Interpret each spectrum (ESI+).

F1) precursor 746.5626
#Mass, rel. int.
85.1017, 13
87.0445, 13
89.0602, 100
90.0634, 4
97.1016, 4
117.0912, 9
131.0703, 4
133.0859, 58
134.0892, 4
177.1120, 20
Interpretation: Tentative composition C37H80NO13+. Class: Organooxygen compounds. Elutes at 339 s.
Candidates for C37H76O13 [M+NH4]+, with the chance of each: CCCCCCCCCCCCCOCCOCCOCCOCCOCCOCCOCCOCCOCCOCCOCCOCCO (0.33) | not listed (0.67)
Fragment ions: 85.1017 C6H13+ | 87.0445 C4H7O2+ | 89.0602 C4H9O2+ | 97.1016 C7H13+ | 117.0912 C6H13O2+ | 131.0703 C6H11O3+ | 177.1120 C8H17O4+

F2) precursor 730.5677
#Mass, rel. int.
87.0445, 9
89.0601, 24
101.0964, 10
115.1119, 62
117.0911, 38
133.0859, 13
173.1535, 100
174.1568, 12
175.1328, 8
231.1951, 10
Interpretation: Tentatively CCCCCCCCCCCCCCCOCCOCCOCCOCCOCCOCCOCCOCCOCCOCCOCCO or a related isomer (C37H76O12, [M+NH4]+). Class: Organooxygen compounds. A better scan would help confirm this. Elutes at 341 s.
Candidates for C37H76O12 [M+NH4]+, with the chance of each: CCCCCCCCCCCCCCCOCCOCCOCCOCCOCCOCCOCCOCCOCCOCCOCCO (0.33) | not listed (0.67)
Fragment ions: 87.0445 C4H7O2+ | 89.0601 C4H9O2+ | 101.0964 C6H13O+ | 115.1119 C7H15O+ | 117.0911 C6H13O2+ | 173.1535 C10H21O2+ | 175.1328 C9H19O3+ | 231.1951 C13H27O3+

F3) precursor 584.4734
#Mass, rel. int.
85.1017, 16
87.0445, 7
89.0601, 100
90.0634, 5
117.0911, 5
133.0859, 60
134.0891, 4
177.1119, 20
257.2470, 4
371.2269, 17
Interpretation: Tentatively CCCCCCCCCCCCCCOCCOCCOCCOCCOCCOCCOCCOCCO or a related isomer (C30H62O9, [M+NH4]+). Class: Organooxygen compounds. Elutes at 342 s.
Candidates for C30H62O9 [M+NH4]+, with the chance of each: CCCCCCCCCCCCCCOCCOCCOCCOCCOCCOCCOCCOCCO (0.57) | not listed (0.43)
Fragment ions: 85.1017 C6H13+ | 87.0445 C4H7O2+ | 89.0601 C4H9O2+ | 117.0911 C6H13O2+ | 177.1119 C8H17O4+ | 257.2470 C16H33O2+ | 371.2269 C16H35O9+

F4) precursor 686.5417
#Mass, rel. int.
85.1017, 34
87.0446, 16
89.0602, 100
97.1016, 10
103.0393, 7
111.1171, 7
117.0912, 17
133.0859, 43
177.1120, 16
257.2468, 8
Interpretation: Tentatively CCCCCCCCCCCCCCCOCCOCCOCCOCCOCCOCCOCCOCCOCCOCCO or a related isomer (C35H72O11, [M+NH4]+). Class: Organooxygen compounds. Elutes at 345 s.
Candidates for C35H72O11 [M+NH4]+, with the chance of each: CCCCCCCCCCCCCCCOCCOCCOCCOCCOCCOCCOCCOCCOCCOCCO (0.59) | not listed (0.41)
Fragment ions: 85.1017 C6H13+ | 87.0446 C4H7O2+ | 89.0602 C4H9O2+ | 97.1016 C7H13+ | 103.0393 C4H7O3+ | 111.1171 C8H15+ | 117.0912 C6H13O2+ | 177.1120 C8H17O4+ | 257.2468 C16H33O2+

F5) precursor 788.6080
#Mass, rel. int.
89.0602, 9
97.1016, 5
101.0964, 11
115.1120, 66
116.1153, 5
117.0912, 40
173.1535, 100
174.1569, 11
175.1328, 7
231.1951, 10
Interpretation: C40H86NO13+; most likely C40H82O13 as [M+NH4]+. No structure assigned. Elutes at 345 s.
Candidates for C40H82O13 [M+NH4]+, with the chance of each: CCCCOCC(C)OCC(C)OCC(C)OCC(C)OCC(C)OCC(C)OCC(C)OCC(C)OCC(C)OCC(C)OCC(C)OCC(C)O (0.49) | CCCCOC(C)COC(C)COC(C)COC(C)COC(C)COC(C)COC(C)COC(C)COC(C)COC(C)COC(C)COC(C)CO (0.15) | not listed (0.36)
Fragment ions: 89.0602 C4H9O2+ | 97.1016 C7H13+ | 101.0964 C6H13O+ | 115.1120 C7H15O+ | 117.0912 C6H13O2+ | 173.1535 C10H21O2+ | 175.1328 C9H19O3+ | 231.1951 C13H27O3+

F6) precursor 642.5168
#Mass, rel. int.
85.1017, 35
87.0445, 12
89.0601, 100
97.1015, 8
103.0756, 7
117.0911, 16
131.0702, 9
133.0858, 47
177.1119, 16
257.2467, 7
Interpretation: C33H72NO10+; most likely C33H68O10 as [M+NH4]+. No structure assigned. Class: Organooxygen compounds. A better scan would help confirm this. Elutes at 347 s.
Candidates for C33H68O10 [M+NH4]+, with the chance of each: CCCCCCCCCCCCOCCOCCOCCOCCOCCOCCOCCOCCOCCOC(C)C (0.14) | not listed (0.86)
Fragment ions: 85.1017 C6H13+ | 87.0445 C4H7O2+ | 89.0601 C4H9O2+ | 97.1015 C7H13+ | 103.0756 C5H11O2+ | 117.0911 C6H13O2+ | 131.0702 C6H11O3+ | 177.1119 C8H17O4+ | 257.2467 C16H33O2+

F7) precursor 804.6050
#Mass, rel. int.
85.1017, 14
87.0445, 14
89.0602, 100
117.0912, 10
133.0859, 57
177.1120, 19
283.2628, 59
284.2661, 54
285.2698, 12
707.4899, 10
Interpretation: C40H86NO14+; most likely C40H82O14 as [M+NH4]+. No structure assigned. Elutes at 347 s.
Candidates for C40H82O14 [M+NH4]+, with the chance of each: CCCCCCCCCCCCCCOCCOCCOCCOCCOCCOCCOCCOCCOCCOCCOCCOCCOCCO (0.30) | not listed (0.70)
Fragment ions: 85.1017 C6H13+ | 87.0445 C4H7O2+ | 89.0602 C4H9O2+ | 117.0912 C6H13O2+ | 177.1120 C8H17O4+ | 283.2628 C18H35O2+

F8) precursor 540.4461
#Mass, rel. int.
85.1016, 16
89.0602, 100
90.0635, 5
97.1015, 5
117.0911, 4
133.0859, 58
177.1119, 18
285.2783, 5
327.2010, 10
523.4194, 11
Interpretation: Tentatively CCCCCCCCCCCCCCOCCOCCOCCOCCOCCOCCOCCO or a related isomer (C28H58O8, [M+NH4]+). Class: Organooxygen compounds. Elutes at 348 s.
Candidates for C28H58O8 [M+NH4]+, with the chance of each: CCCCCCCCCCCCCCOCCOCCOCCOCCOCCOCCOCCO (0.53) | not listed (0.47)
Fragment ions: 85.1016 C6H13+ | 97.1015 C7H13+ | 117.0911 C6H13O2+ | 285.2783 C18H37O2+ | 327.2010 C14H31O8+ | 523.4194 C28H59O8+ loss of NH3

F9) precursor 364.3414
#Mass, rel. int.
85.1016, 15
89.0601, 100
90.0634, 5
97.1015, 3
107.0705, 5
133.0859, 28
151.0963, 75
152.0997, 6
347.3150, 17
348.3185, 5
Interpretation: Tentatively 2-[2-(2-tetradecoxyethoxy)ethoxy]ethanol, CCCCCCCCCCCCCCOCCOCCOCCO or a related isomer (C20H42O4, [M+NH4]+). Class: Organooxygen compounds. Elutes at 348 s.
Candidates for C20H42O4 [M+NH4]+, with the chance of each: 2-[2-(2-tetradecoxyethoxy)ethoxy]ethanol, CCCCCCCCCCCCCCOCCOCCOCCO (0.61) | not listed (0.39)
Fragment ions: 85.1016 C6H13+ | 107.0705 C4H11O3+ | 151.0963 C6H15O4+ | 347.3150 C20H43O4+ loss of NH3

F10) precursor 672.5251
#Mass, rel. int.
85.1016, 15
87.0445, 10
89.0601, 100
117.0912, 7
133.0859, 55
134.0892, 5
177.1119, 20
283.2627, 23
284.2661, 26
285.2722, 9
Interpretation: Tentatively CCCCCCCCCCCCCCOCCOCCOCCOCCOCCOCCOCCOCCOCCOCCO or a related isomer (C34H70O11, [M+NH4]+). Elutes at 348 s.
Candidates for C34H70O11 [M+NH4]+, with the chance of each: CCCCCCCCCCCCCCOCCOCCOCCOCCOCCOCCOCCOCCOCCOCCO (0.40) | not listed (0.60)
Fragment ions: 85.1016 C6H13+ | 87.0445 C4H7O2+ | 89.0601 C4H9O2+ | 117.0912 C6H13O2+ | 177.1119 C8H17O4+ | 283.2627 C18H35O2+

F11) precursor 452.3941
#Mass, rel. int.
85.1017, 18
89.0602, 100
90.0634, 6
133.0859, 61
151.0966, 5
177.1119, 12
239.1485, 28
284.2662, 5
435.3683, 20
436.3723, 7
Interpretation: Tentatively CCCCCCCCCCCCCCOCCOCCOCCOCCOCCO or a related isomer (C24H50O6, [M+NH4]+). Elutes at 351 s.
Candidates for C24H50O6 [M+NH4]+, with the chance of each: CCCCCCCCCCCCCCOCCOCCOCCOCCOCCO (0.54) | not listed (0.46)
Fragment ions: 85.1017 C6H13+ | 151.0966 C6H15O4+ | 239.1485 C10H23O6+ | 435.3683 C24H51O6+ loss of NH3

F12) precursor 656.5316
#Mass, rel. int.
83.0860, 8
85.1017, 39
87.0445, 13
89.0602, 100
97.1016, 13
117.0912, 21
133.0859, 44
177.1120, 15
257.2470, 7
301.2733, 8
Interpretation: Tentatively CCCCCCCCCCCCCCCCOCCOCCOCCOCCOCCOCCOCCOCCOCCO or a related isomer (C34H70O10, [M+NH4]+). Class: Organooxygen compounds. Elutes at 352 s.
Fragment ions: 83.0860 C6H11+ | 85.1017 C6H13+ | 87.0445 C4H7O2+ | 97.1016 C7H13+ | 117.0912 C6H13O2+ | 257.2470 C16H33O2+ | 301.2733 C18H37O3+

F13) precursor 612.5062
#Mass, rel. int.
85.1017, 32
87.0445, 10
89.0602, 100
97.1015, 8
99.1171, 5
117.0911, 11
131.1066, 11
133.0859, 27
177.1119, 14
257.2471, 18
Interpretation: Tentatively CCCCCCCCCCCCCCCCOCCOCCOCCOCCOCCOCCOCCOCCO or a related isomer (C32H66O9, [M+NH4]+). Class: Organooxygen compounds. Elutes at 352 s.
Fragment ions: 85.1017 C6H13+ | 87.0445 C4H7O2+ | 97.1015 C7H13+ | 99.1171 C7H15+ | 117.0911 C6H13O2+ | 131.1066 C7H15O2+ | 257.2471 C16H33O2+

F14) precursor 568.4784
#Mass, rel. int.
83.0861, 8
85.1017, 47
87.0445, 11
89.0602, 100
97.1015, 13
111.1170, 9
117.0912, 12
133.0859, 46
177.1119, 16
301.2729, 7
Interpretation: Tentatively CCCCCCCCCCCCCCCCOCCOCCOCCOCCOCCOCCOCCO or a related isomer (C30H62O8, [M+NH4]+). Class: Organooxygen compounds. Elutes at 355 s.
Fragment ions: 83.0861 C6H11+ | 85.1017 C6H13+ | 87.0445 C4H7O2+ | 97.1015 C7H13+ | 111.1170 C8H15+ | 117.0912 C6H13O2+ | 301.2729 C18H37O3+

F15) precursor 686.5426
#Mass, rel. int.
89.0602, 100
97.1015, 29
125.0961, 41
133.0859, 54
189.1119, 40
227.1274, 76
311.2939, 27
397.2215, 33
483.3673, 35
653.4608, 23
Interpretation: Tentatively CCCCCCCCCCCCCCCOCCOCCOCCOCCOCCOCCOCCOCCOCCOCCO or a related isomer (C35H72O11, [M+NH4]+). Class: Organooxygen compounds. A better scan would help confirm this. Elutes at 356 s.
Candidates for C35H72O11 [M+NH4]+, with the chance of each: CCCCCCCCCCCCCCCOCCOCCOCCOCCOCCOCCOCCOCCOCCOCCO (0.33) | not listed (0.67)
Fragment ions: 89.0602 C4H9O2+ | 97.1015 C7H13+ | 125.0961 C8H13O+ | 189.1119 C9H17O4+ | 227.1274 C12H19O4+ | 311.2939 C20H39O2+

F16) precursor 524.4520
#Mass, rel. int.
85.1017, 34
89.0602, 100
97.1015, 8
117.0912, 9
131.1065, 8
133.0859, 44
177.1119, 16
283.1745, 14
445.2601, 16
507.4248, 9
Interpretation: Tentatively CCCCCCCCCCCCCCCCOCCOCCOCCOCCOCCOCCO or a related isomer (C28H58O7, [M+NH4]+). Class: Organooxygen compounds. Elutes at 357 s.
Candidates for C28H58O7 [M+NH4]+, with the chance of each: CCCCCCCCCCCCCCCCOCCOCCOCCOCCOCCOCCO (0.55) | not listed (0.45)
Fragment ions: 85.1017 C6H13+ | 97.1015 C7H13+ | 117.0912 C6H13O2+ | 131.1065 C7H15O2+ | 283.1745 C12H27O7+ | 507.4248 C28H59O7+ loss of NH3

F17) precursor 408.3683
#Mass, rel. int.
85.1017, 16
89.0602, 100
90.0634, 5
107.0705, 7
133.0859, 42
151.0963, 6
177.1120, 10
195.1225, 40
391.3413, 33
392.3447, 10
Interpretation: Tentatively 2-[2-[2-(2-tetradecoxyethoxy)ethoxy]ethoxy]ethanol, CCCCCCCCCCCCCCOCCOCCOCCOCCO or a related isomer (C22H46O5, [M+NH4]+). Elutes at 358 s.
Candidates for C22H46O5 [M+NH4]+, with the chance of each: 2-[2-[2-(2-tetradecoxyethoxy)ethoxy]ethoxy]ethanol, CCCCCCCCCCCCCCOCCOCCOCCOCCO (0.69) | not listed (0.31)
Fragment ions: 85.1017 C6H13+ | 107.0705 C4H11O3+ | 151.0963 C6H15O4+ | 195.1225 C8H19O5+ | 391.3413 C22H47O5+ loss of NH3

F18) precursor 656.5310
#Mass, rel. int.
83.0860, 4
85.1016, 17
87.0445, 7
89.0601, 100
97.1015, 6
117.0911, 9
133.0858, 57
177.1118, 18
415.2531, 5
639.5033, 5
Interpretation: Tentatively CCCCCCCCCCCCCCCCOCCOCCOCCOCCOCCOCCOCCOCCOCCO or a related isomer (C34H70O10, [M+NH4]+). Class: Organooxygen compounds. Elutes at 358 s.
Candidates for C34H70O10 [M+NH4]+, with the chance of each: CCCCCCCCCCCCCCCCOCCOCCOCCOCCOCCOCCOCCOCCOCCO (0.58) | not listed (0.42)
Fragment ions: 83.0860 C6H11+ | 85.1016 C6H13+ | 87.0445 C4H7O2+ | 97.1015 C7H13+ | 117.0911 C6H13O2+ | 415.2531 C18H39O10+ | 639.5033 C34H71O10+ loss of NH3

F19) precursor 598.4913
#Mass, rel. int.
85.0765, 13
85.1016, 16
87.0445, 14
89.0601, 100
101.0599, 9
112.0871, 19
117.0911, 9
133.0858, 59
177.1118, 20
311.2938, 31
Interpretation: Tentatively CCCCCCCCCCCCCCCOCCOCCOCCOCCOCCOCCOCCOCCO or a related isomer (C31H64O9, [M+NH4]+). Class: Organooxygen compounds. Elutes at 358 s.
Candidates for C31H64O9 [M+NH4]+, with the chance of each: CCCCCCCCCCCCCCCOCCOCCOCCOCCOCCOCCOCCOCCO (0.65) | not listed (0.35)
Fragment ions: 85.1016 C6H13+ | 87.0445 C4H7O2+ | 101.0599 C5H9O2+ | 117.0911 C6H13O2+ | 311.2938 C20H39O2+

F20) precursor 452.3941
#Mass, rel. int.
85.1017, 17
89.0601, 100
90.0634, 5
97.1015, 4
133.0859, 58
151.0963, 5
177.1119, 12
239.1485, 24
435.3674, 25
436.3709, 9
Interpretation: Tentatively CCCCCCCCCCCCCCOCCOCCOCCOCCOCCO or a related isomer (C24H50O6, [M+NH4]+). Class: Organooxygen compounds. Elutes at 361 s.
Candidates for C24H50O6 [M+NH4]+, with the chance of each: CCCCCCCCCCCCCCOCCOCCOCCOCCOCCO (0.55) | not listed (0.45)
Fragment ions: 85.1017 C6H13+ | 97.1015 C7H13+ | 151.0963 C6H15O4+ | 239.1485 C10H23O6+ | 435.3674 C24H51O6+ loss of NH3

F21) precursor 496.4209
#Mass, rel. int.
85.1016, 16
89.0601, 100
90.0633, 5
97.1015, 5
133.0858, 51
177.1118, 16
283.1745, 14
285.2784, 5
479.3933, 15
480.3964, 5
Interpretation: Tentatively 3,6,9,12,15,18-Hexaoxadotriacontan-1-ol, CCCCCCCCCCCCCCOCCOCCOCCOCCOCCOCCO or a related isomer (C26H54O7, [M+NH4]+). Class: Organooxygen compounds. Elutes at 361 s.
Candidates for C26H54O7 [M+NH4]+, with the chance of each: 3,6,9,12,15,18-Hexaoxadotriacontan-1-ol, CCCCCCCCCCCCCCOCCOCCOCCOCCOCCOCCO (0.59) | not listed (0.41)
Fragment ions: 85.1016 C6H13+ | 97.1015 C7H13+ | 283.1745 C12H27O7+ | 479.3933 C26H55O7+ loss of NH3

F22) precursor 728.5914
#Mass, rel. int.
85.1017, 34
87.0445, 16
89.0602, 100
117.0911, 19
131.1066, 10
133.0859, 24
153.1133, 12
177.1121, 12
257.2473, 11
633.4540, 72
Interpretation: C38H82NO11+; most likely C38H78O11 as [M+NH4]+. No structure assigned. Elutes at 363 s.
Candidates for C38H78O11 [M+NH4]+, with the chance of each: CCCCCCCCCCCCOCC(C)OCC(C)OCC(C)OCC(C)OCC(C)OCC(C)OCCOCCOCCOCCO (0.08) | CCCCCCCCCCCCCCOCC(C)OCC(C)OCC(C)OCC(C)OCCOCCOCCOCCOCCOCCO (0.07) | CCCCCCCCCCCCCOCC(C)OCC(C)OCC(C)OCC(C)OCC(C)OCCOCCOCCOCCOCCO (0.06) | not listed (0.79)
Fragment ions: 85.1017 C6H13+ | 87.0445 C4H7O2+ | 117.0911 C6H13O2+ | 131.1066 C7H15O2+ | 257.2473 C16H33O2+

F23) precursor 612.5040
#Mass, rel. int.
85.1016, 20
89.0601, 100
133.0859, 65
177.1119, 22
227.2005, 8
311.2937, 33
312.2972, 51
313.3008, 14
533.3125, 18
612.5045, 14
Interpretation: Tentatively CCCCCCCCCCCCCCCCOCCOCCOCCOCCOCCOCCOCCOCCO or a related isomer (C32H66O9, [M+NH4]+). Class: Organooxygen compounds. Elutes at 363 s.
Candidates for C32H66O9 [M+NH4]+, with the chance of each: CCCCCCCCCCCCCCCCOCCOCCOCCOCCOCCOCCOCCOCCO (0.29) | not listed (0.71)
Fragment ions: 85.1016 C6H13+ | 227.2005 C14H27O2+ | 311.2937 C20H39O2+ | 612.5045 precursor

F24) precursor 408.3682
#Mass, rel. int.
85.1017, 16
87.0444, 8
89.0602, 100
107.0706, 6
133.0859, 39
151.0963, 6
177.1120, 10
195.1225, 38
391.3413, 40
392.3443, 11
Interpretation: Tentatively 2-[2-[2-(2-tetradecoxyethoxy)ethoxy]ethoxy]ethanol, CCCCCCCCCCCCCCOCCOCCOCCOCCO or a related isomer (C22H46O5, [M+NH4]+). Class: Organooxygen compounds. Elutes at 363 s.
Candidates for C22H46O5 [M+NH4]+, with the chance of each: 2-[2-[2-(2-tetradecoxyethoxy)ethoxy]ethoxy]ethanol, CCCCCCCCCCCCCCOCCOCCOCCOCCO (0.69) | not listed (0.31)
Fragment ions: 85.1017 C6H13+ | 87.0444 C4H7O2+ | 107.0706 C4H11O3+ | 151.0963 C6H15O4+ | 195.1225 C8H19O5+ | 391.3413 C22H47O5+ loss of NH3

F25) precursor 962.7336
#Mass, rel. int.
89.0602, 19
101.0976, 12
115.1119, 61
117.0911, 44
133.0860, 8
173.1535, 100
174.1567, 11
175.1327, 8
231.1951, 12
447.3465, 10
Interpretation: Tentative composition C49H104NO16+. Elutes at 367 s.
Candidates for C49H100O16 [M+NH4]+, with the chance of each: CCCCOCC(C)OCC(C)OCC(C)OCC(C)OCC(C)OCC(C)OCC(C)OCC(C)OCC(C)OCC(C)OCC(C)OCC(C)OCC(C)OCC(C)OCC(C)O (in silico) (0.13) | not listed (0.87)
Fragment ions: 89.0602 C4H9O2+ | 115.1119 C7H15O+ | 117.0911 C6H13O2+ | 173.1535 C10H21O2+ | 175.1327 C9H19O3+ | 231.1951 C13H27O3+ | 447.3465 C28H47O4+

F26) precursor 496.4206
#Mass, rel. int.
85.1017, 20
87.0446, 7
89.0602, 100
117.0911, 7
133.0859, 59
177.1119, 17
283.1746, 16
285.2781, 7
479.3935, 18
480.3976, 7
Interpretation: Tentatively 3,6,9,12,15,18-Hexaoxadotriacontan-1-ol, CCCCCCCCCCCCCCOCCOCCOCCOCCOCCOCCO or a related isomer (C26H54O7, [M+NH4]+). Class: Organooxygen compounds. Elutes at 367 s.
Candidates for C26H54O7 [M+NH4]+, with the chance of each: 3,6,9,12,15,18-Hexaoxadotriacontan-1-ol, CCCCCCCCCCCCCCOCCOCCOCCOCCOCCOCCO (0.59) | not listed (0.41)
Fragment ions: 85.1017 C6H13+ | 87.0446 C4H7O2+ | 117.0911 C6H13O2+ | 283.1746 C12H27O7+ | 479.3935 C26H55O7+ loss of NH3

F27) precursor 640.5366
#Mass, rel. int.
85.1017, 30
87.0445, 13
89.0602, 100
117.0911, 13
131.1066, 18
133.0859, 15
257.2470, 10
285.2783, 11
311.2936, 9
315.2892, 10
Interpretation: C34H74NO9+; most likely C34H70O9 as [M+NH4]+. No structure assigned. Class: Organooxygen compounds. Elutes at 367 s.
Candidates for C34H70O9 [M+NH4]+, with the chance of each: CCCCCCCCCCCCOCC(C)OCC(C)OCC(C)OCC(C)OCC(C)OCC(C)OCCOCCO (0.10) | not listed (0.90)
Fragment ions: 85.1017 C6H13+ | 87.0445 C4H7O2+ | 117.0911 C6H13O2+ | 131.1066 C7H15O2+ | 257.2470 C16H33O2+ | 285.2783 C18H37O2+ | 311.2936 C20H39O2+ | 315.2892 C19H39O3+

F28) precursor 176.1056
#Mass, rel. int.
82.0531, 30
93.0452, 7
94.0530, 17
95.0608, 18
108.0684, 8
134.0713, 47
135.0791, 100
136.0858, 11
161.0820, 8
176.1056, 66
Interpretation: Small ions: 134.0713 C7H8N3+. No formula scored well. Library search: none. Elutes at 369 s.

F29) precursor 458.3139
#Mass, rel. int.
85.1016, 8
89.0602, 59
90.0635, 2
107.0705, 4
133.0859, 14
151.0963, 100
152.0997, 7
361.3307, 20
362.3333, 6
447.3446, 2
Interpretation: [M+NH4]+ of C21H44O7S; probably 2-[2-(2-pentadecoxyethoxy)ethoxy]ethyl hydrogen sulfate, CCCCCCCCCCCCCCCOCCOCCOCCOS(=O)(=O)O or a near isomer. Class: Organic sulfuric acids and derivatives. Elutes at 370 s.
Candidates for C21H44O7S [M+NH4]+, with the chance of each: 2-[2-(2-pentadecoxyethoxy)ethoxy]ethyl hydrogen sulfate, CCCCCCCCCCCCCCCOCCOCCOCCOS(=O)(=O)O (0.71) | not listed (0.29)
Fragment ions: 85.1016 C6H13+ | 89.0602 C4H9O2+ | 107.0705 C4H11O3+ | 151.0963 C6H15O4+ | 361.3307 C21H45O4+ loss of H3NO3S

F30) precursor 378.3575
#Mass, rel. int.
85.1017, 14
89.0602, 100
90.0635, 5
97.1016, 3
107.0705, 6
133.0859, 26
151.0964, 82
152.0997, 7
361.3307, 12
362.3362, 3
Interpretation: Tentatively 2-[2-(2-pentadecoxyethoxy)ethoxy]ethanol, CCCCCCCCCCCCCCCOCCOCCOCCO or a related isomer (C21H44O4, [M+NH4]+). Class: Organooxygen compounds. Elutes at 371 s.
Candidates for C21H44O4 [M+NH4]+, with the chance of each: 2-[2-(2-pentadecoxyethoxy)ethoxy]ethanol, CCCCCCCCCCCCCCCOCCOCCOCCO (0.66) | not listed (0.34)
Fragment ions: 85.1017 C6H13+ | 107.0705 C4H11O3+ | 151.0964 C6H15O4+ | 361.3307 C21H45O4+ loss of NH3

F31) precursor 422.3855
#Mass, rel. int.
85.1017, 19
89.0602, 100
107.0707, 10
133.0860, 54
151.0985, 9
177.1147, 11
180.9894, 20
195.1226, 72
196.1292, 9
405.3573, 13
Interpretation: Tentatively 2-[2-[2-(2-pentadecoxyethoxy)ethoxy]ethoxy]ethanol, CCCCCCCCCCCCCCCOCCOCCOCCOCCO or a related isomer (C23H48O5, [M+NH4]+). Elutes at 371 s.
Candidates for C23H48O5 [M+NH4]+, with the chance of each: 2-[2-[2-(2-pentadecoxyethoxy)ethoxy]ethoxy]ethanol, CCCCCCCCCCCCCCCOCCOCCOCCOCCO (0.52) | not listed (0.48)
Fragment ions: 85.1017 C6H13+ | 107.0707 C4H11O3+ | 195.1226 C8H19O5+ | 405.3573 C23H49O5+ loss of NH3

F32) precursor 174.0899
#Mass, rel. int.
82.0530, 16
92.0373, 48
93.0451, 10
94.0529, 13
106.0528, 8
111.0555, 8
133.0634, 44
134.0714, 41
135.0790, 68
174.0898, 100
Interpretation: Small ions: 134.0714 C7H8N3+. No formula scored well. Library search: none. Elutes at 373 s.

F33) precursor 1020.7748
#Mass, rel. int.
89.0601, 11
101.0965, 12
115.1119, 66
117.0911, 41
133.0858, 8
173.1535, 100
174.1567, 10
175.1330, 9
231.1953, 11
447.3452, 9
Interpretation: Tentative composition C52H110NO17+. Elutes at 374 s.
Candidates for C52H106O17 [M+NH4]+, with the chance of each: CCCCOCC(C)OCC(C)OCC(C)OCC(C)OCC(C)OCC(C)OCC(C)OCC(C)OCC(C)OCC(C)OCC(C)OCC(C)OCC(C)OCC(C)OCC(C)OCC(C)O (0.31) | not listed (0.69)
Fragment ions: 89.0601 C4H9O2+ | 101.0965 C6H13O+ | 115.1119 C7H15O+ | 117.0911 C6H13O2+ | 173.1535 C10H21O2+ | 175.1330 C9H19O3+ | 231.1953 C13H27O3+ | 447.3452 C28H47O4+

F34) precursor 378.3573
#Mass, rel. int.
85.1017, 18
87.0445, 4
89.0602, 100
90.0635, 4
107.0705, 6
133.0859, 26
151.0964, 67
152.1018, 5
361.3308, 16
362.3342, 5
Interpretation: Tentatively 2-[2-(2-pentadecoxyethoxy)ethoxy]ethanol, CCCCCCCCCCCCCCCOCCOCCOCCO or a related isomer (C21H44O4, [M+NH4]+). Elutes at 376 s.
Candidates for C21H44O4 [M+NH4]+, with the chance of each: 2-[2-(2-pentadecoxyethoxy)ethoxy]ethanol, CCCCCCCCCCCCCCCOCCOCCOCCO (0.66) | not listed (0.34)
Fragment ions: 85.1017 C6H13+ | 87.0445 C4H7O2+ | 107.0705 C4H11O3+ | 151.0964 C6H15O4+ | 361.3308 C21H45O4+ loss of NH3

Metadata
Source given for the study: environmental samples
Acquired on: Q Exactive
Sample metadata: setting: roommates apartment; extract: 50% ethanol swab; material: surface swab
Title: MS Human Habitat Group 4
Keywords: Room, floor, furniture, environment
